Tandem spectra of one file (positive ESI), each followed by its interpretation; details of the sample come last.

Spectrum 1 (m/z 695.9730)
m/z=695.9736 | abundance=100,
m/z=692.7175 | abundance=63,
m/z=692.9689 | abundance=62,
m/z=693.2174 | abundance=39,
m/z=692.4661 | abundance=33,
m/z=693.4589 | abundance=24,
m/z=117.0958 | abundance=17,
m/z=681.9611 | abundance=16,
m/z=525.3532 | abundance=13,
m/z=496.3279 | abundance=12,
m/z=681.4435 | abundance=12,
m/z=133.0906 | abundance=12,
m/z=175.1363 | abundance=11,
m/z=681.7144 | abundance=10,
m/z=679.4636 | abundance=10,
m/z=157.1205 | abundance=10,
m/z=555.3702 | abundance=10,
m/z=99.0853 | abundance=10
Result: Not annotated. Observed at 731 s.

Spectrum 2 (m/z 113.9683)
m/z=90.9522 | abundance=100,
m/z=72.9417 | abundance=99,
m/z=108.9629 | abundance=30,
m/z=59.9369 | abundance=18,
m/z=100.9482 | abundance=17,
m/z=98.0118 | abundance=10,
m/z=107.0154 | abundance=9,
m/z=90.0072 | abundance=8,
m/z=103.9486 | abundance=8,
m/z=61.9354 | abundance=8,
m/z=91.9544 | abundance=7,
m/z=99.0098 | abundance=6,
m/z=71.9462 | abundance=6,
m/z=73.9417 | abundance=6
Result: Reads as inorganic or metal-containing ion. Confidence 0.80. Observed at 748 s.

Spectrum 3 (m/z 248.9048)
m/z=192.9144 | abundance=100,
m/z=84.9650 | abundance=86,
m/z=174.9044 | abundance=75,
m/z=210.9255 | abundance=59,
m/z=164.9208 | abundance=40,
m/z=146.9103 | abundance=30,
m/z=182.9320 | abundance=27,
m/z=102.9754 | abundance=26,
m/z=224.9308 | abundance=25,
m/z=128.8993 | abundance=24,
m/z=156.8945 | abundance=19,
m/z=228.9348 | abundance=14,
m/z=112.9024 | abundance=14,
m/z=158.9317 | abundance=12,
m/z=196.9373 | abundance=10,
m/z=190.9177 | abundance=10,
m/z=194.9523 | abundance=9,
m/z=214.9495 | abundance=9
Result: Reads as inorganic or metal-containing ion. Confidence 0.80. Observed at 750 s.

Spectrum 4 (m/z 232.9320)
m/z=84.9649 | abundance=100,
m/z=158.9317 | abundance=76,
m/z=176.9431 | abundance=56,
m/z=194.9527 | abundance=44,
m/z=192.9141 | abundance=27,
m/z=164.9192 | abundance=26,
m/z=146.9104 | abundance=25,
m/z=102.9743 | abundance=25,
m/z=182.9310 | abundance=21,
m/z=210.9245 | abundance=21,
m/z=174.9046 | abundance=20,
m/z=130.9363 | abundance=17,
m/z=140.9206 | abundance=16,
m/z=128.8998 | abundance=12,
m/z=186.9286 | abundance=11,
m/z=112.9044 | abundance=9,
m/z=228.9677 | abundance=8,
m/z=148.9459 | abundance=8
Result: Reads as inorganic or metal-containing ion. Confidence 0.80. Observed at 751 s.

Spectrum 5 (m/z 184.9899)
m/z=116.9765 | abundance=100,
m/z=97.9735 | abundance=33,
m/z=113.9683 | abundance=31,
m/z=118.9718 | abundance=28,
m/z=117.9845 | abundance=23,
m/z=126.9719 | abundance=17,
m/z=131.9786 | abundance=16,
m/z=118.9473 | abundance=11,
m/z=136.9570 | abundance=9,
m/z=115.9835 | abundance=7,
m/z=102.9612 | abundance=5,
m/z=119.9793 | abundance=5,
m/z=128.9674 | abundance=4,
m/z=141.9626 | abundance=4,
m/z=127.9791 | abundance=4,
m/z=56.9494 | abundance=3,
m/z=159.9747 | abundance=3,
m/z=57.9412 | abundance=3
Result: Reads as inorganic or metal-containing ion. Confidence 0.80. Observed at 748 s.

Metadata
Source: Mus musculus
Instrument: impact
Extract: 50% methanol
Latitude and longitude as deposited: 32.84 N, 117.26 W
Material: feces
Method: LC-MS C18 positive ESI, maXis Impact
Infection phase: post
Treatment: uninfected control
Time: day 21 post-infection
Health: healthy
